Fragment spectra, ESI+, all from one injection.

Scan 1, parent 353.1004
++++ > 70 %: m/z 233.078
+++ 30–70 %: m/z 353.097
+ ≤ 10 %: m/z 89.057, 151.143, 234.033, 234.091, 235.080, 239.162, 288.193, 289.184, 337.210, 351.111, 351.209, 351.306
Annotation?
Ion C18H18NaO6+, likely [M+Na]+ of C18H18O6; structure open. This scan alone may not settle the call. Confidence 0.91. Eluted at 5.5 min.
Ranked candidates for C18H18O6 [M+Na]+: 4-(2-hydroxybenzoyl)oxybutyl 2-hydroxybenzoate, O=C(OCCCCOC(=O)c1ccccc1O)c1ccccc1O (in silico) 0.14; 3-(2-hydroxybenzoyl)oxybutyl 2-hydroxybenzoate, CC(CCOC(=O)c1ccccc1O)OC(=O)c1ccccc1O 0.05; other 0.81

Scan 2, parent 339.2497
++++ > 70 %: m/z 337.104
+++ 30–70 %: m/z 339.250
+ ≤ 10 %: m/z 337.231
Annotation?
Tentative composition C18H36NaO4+. Some main peaks are unassigned, so the spectrum may be mixed. Eluted at 5.5 min.

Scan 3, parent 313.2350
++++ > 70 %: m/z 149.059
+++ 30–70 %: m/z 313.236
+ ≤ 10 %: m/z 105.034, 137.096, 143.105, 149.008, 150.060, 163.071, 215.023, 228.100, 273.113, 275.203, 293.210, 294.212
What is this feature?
Tentative composition C18H33O4+. This scan alone may not settle the call. Confidence 0.83. Eluted at 5.5 min.

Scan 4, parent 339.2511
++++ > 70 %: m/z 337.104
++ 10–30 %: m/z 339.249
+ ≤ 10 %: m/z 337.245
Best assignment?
Tentative composition C18H36NaO4+. Some main peaks are unassigned, so the spectrum may be mixed. Eluted at 5.5 min.

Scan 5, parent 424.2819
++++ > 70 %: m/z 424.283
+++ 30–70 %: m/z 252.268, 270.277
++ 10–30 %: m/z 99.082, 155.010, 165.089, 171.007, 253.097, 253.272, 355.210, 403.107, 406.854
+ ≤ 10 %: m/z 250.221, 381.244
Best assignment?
Tentative composition C20H43NO6P+. This scan alone may not settle the call. Eluted at 5.5 min.

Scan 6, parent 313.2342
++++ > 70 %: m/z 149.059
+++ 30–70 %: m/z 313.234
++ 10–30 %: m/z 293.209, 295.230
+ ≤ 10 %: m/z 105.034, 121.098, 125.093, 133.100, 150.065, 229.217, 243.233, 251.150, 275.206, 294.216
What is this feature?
Tentative composition C16H34NaO4+. This ion alone may not settle the call. Eluted at 5.5 min.

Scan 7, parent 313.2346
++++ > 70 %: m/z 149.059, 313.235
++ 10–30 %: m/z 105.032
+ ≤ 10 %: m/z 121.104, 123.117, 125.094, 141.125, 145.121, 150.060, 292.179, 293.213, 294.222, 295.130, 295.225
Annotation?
Ion formula C16H34NaO4+; adduct and structure open. This ion alone may not settle the call. Eluted at 5.5 min.

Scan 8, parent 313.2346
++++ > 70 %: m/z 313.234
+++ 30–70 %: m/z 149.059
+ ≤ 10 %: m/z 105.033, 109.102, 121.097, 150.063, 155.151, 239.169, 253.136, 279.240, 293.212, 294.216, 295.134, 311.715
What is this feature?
Ion formula C16H34NaO4+; adduct and structure open. This ion alone may not settle the call. Eluted at 5.5 min.

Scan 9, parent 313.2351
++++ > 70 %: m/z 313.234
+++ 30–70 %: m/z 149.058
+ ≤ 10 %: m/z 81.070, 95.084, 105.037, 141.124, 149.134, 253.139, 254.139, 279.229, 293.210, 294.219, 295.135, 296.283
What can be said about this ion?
Tentative composition C18H33O4+. This scan alone may not settle the call. Confidence 0.77. Eluted at 5.6 min.

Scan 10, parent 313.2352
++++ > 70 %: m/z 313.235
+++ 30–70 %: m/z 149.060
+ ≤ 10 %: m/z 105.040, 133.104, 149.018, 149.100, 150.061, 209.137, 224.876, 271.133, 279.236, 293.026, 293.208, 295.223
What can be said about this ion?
Tentative composition C18H33O4+. This scan alone may not settle the call. Confidence 0.74. Eluted at 5.6 min.

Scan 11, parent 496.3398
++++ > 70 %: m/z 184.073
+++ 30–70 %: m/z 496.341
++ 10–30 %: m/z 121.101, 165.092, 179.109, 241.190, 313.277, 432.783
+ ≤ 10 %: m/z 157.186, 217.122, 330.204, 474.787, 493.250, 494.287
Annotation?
Main product ions: 217.122 C14H17O2+, 184.073 C5H15NO4P+, 121.101 C9H13+. Tentative composition C24H51NO7P+. Confidence 0.86. Eluted at 5.7 min.

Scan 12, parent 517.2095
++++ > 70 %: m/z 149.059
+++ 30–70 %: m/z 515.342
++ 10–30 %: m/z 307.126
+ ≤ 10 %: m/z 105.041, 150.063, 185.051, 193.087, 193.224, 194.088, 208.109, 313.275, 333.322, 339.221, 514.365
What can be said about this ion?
Tentative composition C27H33O10+. This scan alone may not settle the call. Confidence 0.71. Eluted at 5.7 min.

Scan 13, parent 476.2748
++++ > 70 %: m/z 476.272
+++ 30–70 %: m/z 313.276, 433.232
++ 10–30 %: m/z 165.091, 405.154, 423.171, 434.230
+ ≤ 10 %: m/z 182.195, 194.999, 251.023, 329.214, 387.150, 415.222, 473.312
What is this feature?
Peaks explained: 433.232 C19H39NaO7P+, 415.222 C19H37NaO6P+, 165.091 C10H13O2+. Tentatively the lipid LPE 16:0 (C21H44NO7P, [M+Na]+). Eluted at 5.7 min.

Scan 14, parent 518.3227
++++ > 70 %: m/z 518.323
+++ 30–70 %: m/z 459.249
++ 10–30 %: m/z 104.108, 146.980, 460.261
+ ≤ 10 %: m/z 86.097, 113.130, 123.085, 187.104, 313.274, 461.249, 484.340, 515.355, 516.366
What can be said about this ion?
Main product ions: 459.249 C21H41NaO7P+, 313.274 C19H37O3+. Likely the lipid LPC 16:0 (C24H50NO7P, [M+Na]+). Eluted at 5.7 min.

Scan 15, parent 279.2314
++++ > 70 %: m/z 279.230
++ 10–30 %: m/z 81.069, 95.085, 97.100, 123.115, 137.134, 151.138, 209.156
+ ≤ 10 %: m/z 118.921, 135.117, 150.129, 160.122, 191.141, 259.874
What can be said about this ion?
Ion formula C18H31O2+; adduct and structure open. This scan alone may not settle the call. Eluted at 5.8 min.

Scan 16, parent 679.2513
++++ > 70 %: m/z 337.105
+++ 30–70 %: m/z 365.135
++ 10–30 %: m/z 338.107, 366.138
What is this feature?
Tentative composition C38H40NaO10+. This ion alone may not settle the call. Confidence 0.60. Eluted at 5.8 min.

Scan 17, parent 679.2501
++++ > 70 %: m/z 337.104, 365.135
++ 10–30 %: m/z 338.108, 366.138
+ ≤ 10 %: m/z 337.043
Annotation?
Tentative composition C38H40NaO10+. This ion alone may not settle the call. Confidence 0.62. Eluted at 5.8 min.

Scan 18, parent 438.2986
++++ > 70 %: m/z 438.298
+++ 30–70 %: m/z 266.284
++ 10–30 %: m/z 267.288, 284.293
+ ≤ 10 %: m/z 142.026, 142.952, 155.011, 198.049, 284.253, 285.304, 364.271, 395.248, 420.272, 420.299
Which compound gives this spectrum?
Tentatively the lipid LPE O-16:1 (C21H44NO6P, [M+H]+). Confidence 0.65. Eluted at 5.9 min.

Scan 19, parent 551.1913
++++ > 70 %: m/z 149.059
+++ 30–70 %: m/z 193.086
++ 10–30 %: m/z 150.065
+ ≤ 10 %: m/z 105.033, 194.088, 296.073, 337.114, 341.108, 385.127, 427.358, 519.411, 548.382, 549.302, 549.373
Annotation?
Ion C30H31O10+, likely [M+H]+ of C30H30O10; structure open. This scan alone may not settle the call. Confidence 0.78. Eluted at 5.9 min.
Ranked candidates for C30H30O10 [M+H]+: O=C(OCCOCCOC(=O)c1ccccc1C(=O)OCCOCCOC(=O)c1ccccc1)c1ccccc1 (in silico) 0.14; other 0.86

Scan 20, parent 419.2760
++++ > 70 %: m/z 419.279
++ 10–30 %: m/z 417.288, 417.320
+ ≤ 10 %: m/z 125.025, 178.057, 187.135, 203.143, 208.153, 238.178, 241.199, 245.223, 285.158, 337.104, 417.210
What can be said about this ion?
Tentative composition C25H39O5+. This scan alone may not settle the call. Eluted at 5.9 min.

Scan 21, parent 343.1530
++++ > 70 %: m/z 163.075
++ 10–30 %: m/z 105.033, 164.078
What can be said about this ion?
[M+H]+ of C20H22O5; probably Di(propylene glycol) dibenzoate, CC(COCC(C)OC(=O)c1ccccc1)OC(=O)c1ccccc1 or a near isomer. Confidence 0.84. Eluted at 5.9 min.
Ranked candidates for C20H22O5 [M+H]+: Di(propylene glycol) dibenzoate, CC(COCC(C)OC(=O)c1ccccc1)OC(=O)c1ccccc1 0.34; 2-(2-benzoyloxypropoxy)propyl benzoate, CC(COC(=O)c1ccccc1)OCC(C)OC(=O)c1ccccc1 0.11; 3-(3-benzoyloxypropoxy)propyl benzoate, O=C(OCCCOCCCOC(=O)c1ccccc1)c1ccccc1 0.10; 2-(1-benzoyloxypropan-2-yloxy)propyl benzoate, CC(COC(=O)c1ccccc1)OC(C)COC(=O)c1ccccc1 0.09; other 0.36

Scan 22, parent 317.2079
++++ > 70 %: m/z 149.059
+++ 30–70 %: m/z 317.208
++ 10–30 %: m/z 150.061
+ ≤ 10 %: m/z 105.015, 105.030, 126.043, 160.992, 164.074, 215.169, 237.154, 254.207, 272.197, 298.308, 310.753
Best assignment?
Tentative composition C18H30NaO3+. This scan alone may not settle the call. Confidence 0.84. Eluted at 5.9 min.

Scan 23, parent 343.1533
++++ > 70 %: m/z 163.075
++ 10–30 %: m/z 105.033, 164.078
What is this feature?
Peaks explained: 163.075 C10H11O2+, 105.033 C7H5O+. [M+H]+ of C20H22O5; probably Di(propylene glycol) dibenzoate, CC(COCC(C)OC(=O)c1ccccc1)OC(=O)c1ccccc1 or a near isomer. Likely class: Benzene and substituted derivatives. Confidence 0.84. Eluted at 6.0 min.
Ranked candidates for C20H22O5 [M+H]+: Di(propylene glycol) dibenzoate, CC(COCC(C)OC(=O)c1ccccc1)OC(=O)c1ccccc1 0.34; 2-(2-benzoyloxypropoxy)propyl benzoate, CC(COC(=O)c1ccccc1)OCC(C)OC(=O)c1ccccc1 0.11; 3-(3-benzoyloxypropoxy)propyl benzoate, O=C(OCCCOCCCOC(=O)c1ccccc1)c1ccccc1 0.10; 2-(1-benzoyloxypropan-2-yloxy)propyl benzoate, CC(COC(=O)c1ccccc1)OC(C)COC(=O)c1ccccc1 0.09; other 0.36

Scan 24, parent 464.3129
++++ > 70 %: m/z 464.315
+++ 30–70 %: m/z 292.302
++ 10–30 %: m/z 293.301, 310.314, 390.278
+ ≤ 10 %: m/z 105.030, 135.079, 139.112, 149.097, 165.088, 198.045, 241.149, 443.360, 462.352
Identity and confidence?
Ion formula C23H47NO6P+; adduct and structure open. This scan alone may not settle the call. Eluted at 6.0 min.

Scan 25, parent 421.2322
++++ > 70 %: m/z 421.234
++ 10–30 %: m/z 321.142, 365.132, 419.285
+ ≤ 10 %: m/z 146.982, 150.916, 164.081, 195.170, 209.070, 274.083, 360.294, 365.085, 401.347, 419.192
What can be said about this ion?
Peaks explained: 321.142 C12H27NaO6P+, 146.982 C2H5NaO4P+. [M+Na]+ of C18H39O7P; best candidate, uncertain: Tri(butoxyethyl)phosphate, CCCCOCCOP(=O)(OCCOCCCC)OCCOCCCC. Eluted at 6.0 min.

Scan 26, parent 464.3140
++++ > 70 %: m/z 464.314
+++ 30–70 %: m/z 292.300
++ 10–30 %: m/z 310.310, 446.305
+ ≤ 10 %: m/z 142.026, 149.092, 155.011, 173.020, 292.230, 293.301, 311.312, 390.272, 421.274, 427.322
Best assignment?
Tentatively the lipid LPE O-18:2 (C23H46NO6P, [M+H]+). This scan alone may not settle the call. Confidence 0.69. Eluted at 6.0 min.

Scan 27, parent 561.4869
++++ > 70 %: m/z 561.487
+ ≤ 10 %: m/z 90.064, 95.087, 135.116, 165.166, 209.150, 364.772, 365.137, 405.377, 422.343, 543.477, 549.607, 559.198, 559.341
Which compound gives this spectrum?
Tentative composition C36H65O4+. Eluted at 6.0 min.

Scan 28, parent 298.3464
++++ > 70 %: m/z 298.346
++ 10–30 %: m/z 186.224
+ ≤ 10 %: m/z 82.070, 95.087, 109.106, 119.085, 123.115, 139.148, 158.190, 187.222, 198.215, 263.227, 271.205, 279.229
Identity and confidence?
Assigned ions: 158.190 C10H24N+, 139.148 C10H19+. Tentative composition C20H44N+. Eluted at 6.0 min.

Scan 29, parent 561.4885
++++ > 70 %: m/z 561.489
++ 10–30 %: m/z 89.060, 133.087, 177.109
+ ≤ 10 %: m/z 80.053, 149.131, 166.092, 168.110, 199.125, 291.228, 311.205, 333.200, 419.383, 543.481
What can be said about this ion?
Tentative composition C36H65O4+. Eluted at 6.1 min.

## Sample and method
Organism or sample type: Homo sapiens
MS platform: maXis
Material: feces
Study: Danone fermentation study
